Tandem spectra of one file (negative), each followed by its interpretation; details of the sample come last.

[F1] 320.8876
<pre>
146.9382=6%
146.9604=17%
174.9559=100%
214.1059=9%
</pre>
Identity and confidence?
Reads as inorganic or metal-containing ion. (p = 0.80). Observed at 3.7 min. CE 25.

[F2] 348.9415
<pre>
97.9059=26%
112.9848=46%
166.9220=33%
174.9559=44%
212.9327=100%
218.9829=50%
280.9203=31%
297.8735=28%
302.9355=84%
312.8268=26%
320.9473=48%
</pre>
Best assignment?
Reads as inorganic or metal-containing ion. (p = 0.80) The spectrum may be mixed. Observed at 3.9 min. CE 25.

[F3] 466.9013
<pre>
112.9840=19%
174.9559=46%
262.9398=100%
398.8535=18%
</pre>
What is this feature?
Reads as inorganic or metal-containing ion. (p = 0.65). Observed at 3.5 min. CE 25.

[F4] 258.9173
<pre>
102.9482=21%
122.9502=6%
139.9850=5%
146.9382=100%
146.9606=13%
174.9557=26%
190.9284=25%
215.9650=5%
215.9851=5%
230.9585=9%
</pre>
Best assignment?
Reads as inorganic or metal-containing ion. (p = 0.80). Observed at 3.6 min. CE 25.

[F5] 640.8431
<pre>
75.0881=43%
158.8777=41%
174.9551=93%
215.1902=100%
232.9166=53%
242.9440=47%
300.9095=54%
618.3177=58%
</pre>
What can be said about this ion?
Reads as inorganic or metal-containing ion. (p = 0.65). Observed at 3.5 min. CE 25.

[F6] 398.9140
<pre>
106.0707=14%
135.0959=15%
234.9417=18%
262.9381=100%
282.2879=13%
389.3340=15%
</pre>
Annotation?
Reads as inorganic or metal-containing ion. This scan alone may not settle the call. (p = 0.78). Observed at 3.7 min. CE 25.

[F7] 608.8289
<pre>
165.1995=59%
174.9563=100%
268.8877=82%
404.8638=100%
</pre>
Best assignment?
Reads as inorganic or metal-containing ion. (p = 0.65). Observed at 3.7 min. CE 25.

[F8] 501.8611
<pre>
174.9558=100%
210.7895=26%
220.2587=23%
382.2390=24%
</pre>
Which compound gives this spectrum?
Reads as inorganic or metal-containing ion. (p = 0.65). Observed at 3.8 min. CE 25.

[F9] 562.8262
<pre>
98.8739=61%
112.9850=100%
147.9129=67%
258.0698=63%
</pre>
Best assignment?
Reads as inorganic or metal-containing ion. (p = 0.65). Observed at 3.5 min. CE 25.

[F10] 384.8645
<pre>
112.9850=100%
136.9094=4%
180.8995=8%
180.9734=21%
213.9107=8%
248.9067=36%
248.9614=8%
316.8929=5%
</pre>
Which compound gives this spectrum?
Reads as inorganic or metal-containing ion. (p = 0.80) The spectrum may be mixed. Observed at 3.6 min. CE 25.

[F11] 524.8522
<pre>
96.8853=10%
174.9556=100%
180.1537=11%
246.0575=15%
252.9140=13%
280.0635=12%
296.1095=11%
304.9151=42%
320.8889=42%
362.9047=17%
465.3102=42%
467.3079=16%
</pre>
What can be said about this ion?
Reads as inorganic or metal-containing ion. (p = 0.80). Observed at 3.8 min. CE 25.

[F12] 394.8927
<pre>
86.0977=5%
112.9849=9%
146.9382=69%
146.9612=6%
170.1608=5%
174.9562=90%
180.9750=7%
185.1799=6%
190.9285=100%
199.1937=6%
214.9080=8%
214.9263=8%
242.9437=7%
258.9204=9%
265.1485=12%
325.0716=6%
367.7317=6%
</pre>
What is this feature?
Reads as inorganic or metal-containing ion. (p = 0.80). Observed at 3.6 min. CE 25.

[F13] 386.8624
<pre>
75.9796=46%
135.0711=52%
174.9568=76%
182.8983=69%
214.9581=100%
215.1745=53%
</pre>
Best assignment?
Reads as inorganic or metal-containing ion. (p = 0.65). Observed at 3.5 min. CE 25.

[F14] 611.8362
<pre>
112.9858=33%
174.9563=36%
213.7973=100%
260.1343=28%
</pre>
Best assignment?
Reads as inorganic or metal-containing ion. (p = 0.65). Observed at 3.8 min. CE 25.

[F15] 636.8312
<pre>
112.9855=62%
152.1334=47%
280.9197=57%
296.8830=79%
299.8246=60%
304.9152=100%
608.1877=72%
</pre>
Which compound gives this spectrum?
Reads as inorganic or metal-containing ion. (p = 0.65). Observed at 3.5 min. CE 25.

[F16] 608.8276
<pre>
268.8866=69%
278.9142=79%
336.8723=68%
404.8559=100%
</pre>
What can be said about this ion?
Reads as inorganic or metal-containing ion. (p = 0.65). Observed at 4.0 min. CE 25.

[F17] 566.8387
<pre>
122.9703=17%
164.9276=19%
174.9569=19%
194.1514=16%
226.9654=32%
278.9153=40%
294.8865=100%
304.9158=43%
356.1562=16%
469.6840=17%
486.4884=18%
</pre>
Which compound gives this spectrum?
Reads as inorganic or metal-containing ion. (p = 0.80). Observed at 3.6 min. CE 25.

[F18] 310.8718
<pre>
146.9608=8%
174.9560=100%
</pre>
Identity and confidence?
Reads as inorganic or metal-containing ion. (p = 0.80) The spectrum may be mixed. Observed at 3.7 min. CE 25.

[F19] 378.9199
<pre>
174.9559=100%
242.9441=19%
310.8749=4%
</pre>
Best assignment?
Reads as inorganic or metal-containing ion. (p = 0.80). Observed at 3.6 min. CE 25.

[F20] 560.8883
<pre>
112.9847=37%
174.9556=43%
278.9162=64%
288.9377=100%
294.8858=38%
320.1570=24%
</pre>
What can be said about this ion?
Reads as inorganic or metal-containing ion. (p = 0.80). Observed at 3.9 min. CE 25.

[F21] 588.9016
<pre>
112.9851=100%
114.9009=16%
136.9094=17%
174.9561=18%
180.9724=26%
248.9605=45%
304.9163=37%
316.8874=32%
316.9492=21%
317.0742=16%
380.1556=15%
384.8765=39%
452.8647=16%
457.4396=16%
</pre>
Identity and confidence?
Reads as inorganic or metal-containing ion. (p = 0.80). Observed at 3.9 min. CE 25.

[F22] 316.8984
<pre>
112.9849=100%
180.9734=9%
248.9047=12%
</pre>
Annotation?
Reads as inorganic or metal-containing ion. (p = 0.80) The spectrum may be mixed. Observed at 3.6 min. CE 25.

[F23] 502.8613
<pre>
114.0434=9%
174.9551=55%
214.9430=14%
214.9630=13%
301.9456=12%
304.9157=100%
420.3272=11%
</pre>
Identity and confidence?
Reads as inorganic or metal-containing ion. (p = 0.65). Observed at 3.6 min. CE 25.

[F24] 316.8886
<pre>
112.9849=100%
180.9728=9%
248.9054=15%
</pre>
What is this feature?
Reads as inorganic or metal-containing ion. (p = 0.80) The spectrum may be mixed. Observed at 3.5 min. CE 25.

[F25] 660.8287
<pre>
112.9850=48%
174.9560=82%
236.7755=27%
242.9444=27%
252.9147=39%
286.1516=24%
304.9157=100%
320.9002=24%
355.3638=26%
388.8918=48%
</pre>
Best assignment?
Reads as inorganic or metal-containing ion. (p = 0.80). Observed at 4.0 min. CE 25.

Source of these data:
Organism: Homo sapiens
Instrument: ABI Sciex 6600 TripleTOF
Preparation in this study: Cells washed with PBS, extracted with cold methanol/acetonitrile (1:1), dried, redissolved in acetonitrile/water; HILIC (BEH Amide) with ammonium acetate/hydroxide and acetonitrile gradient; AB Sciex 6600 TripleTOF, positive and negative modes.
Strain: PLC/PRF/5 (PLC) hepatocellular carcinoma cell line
Genotype: circLARP2 knockout
Material: Cultured cells
This injection: chromatography: HILIC; ACQUITY UPLC BEH Amide (100 x 2.1mm,1.7um)
Project: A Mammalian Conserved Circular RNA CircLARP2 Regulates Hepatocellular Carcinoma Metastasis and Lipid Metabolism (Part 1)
